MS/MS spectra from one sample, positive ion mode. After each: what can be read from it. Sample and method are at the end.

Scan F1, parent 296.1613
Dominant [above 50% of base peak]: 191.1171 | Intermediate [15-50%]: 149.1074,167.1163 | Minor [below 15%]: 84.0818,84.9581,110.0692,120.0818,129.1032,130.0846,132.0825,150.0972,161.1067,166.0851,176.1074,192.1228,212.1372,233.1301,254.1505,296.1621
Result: Losses from the precursor: C2H2O to 254.1505. Small ions: 161.1067 C10H13N2+, 149.1074 C9H13N2+. No formula scored well. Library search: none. Elutes at 2.4 min.

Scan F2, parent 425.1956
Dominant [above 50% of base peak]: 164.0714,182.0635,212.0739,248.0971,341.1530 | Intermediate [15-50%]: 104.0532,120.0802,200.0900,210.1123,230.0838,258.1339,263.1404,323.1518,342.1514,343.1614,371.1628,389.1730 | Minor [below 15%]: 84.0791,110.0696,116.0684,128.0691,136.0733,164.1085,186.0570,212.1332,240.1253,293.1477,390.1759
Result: Losses from the precursor: 2 H2O to 389.1730, 3 H2O to 371.1628. Small ions: 120.0802 C8H10N+. Often a marker: 120.0802 (phenylalanine immonium); isomers are possible. No formula scored well. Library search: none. Elutes at 2.6 min.

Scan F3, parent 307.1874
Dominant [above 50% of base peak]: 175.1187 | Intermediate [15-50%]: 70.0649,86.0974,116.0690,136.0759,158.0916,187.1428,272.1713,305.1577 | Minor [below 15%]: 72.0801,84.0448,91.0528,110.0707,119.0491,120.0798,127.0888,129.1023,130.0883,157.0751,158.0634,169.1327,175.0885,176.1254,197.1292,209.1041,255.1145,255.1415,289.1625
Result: Small ions: 158.0916 C6H12N3O2+, 129.1023 C6H13N2O+, 110.0707 C5H8N3+, 84.0448 C4H6NO+, 72.0801 C4H10N+, 70.0649 C4H8N+. Often a marker: 70.0649 (proline immonium); isomers are possible. No formula scored well. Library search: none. Elutes at 2.6 min.

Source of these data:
Organism: Acinonyx jubatus
MS platform: maXis
Study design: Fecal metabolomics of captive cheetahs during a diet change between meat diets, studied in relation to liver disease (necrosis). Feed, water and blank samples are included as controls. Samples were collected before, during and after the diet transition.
Preparation in this study: Dried feces extracted with methanol-water (1:1); sulfadimethoxine internal standard; C18 reverse-phase UHPLC with Bruker maXis Impact HD, positive ESI, data-dependent MS/MS.
Sample: material: feces; method: C18 positive ESI maXis; health: healthy; treatment: original diet (Special Beef)
Study: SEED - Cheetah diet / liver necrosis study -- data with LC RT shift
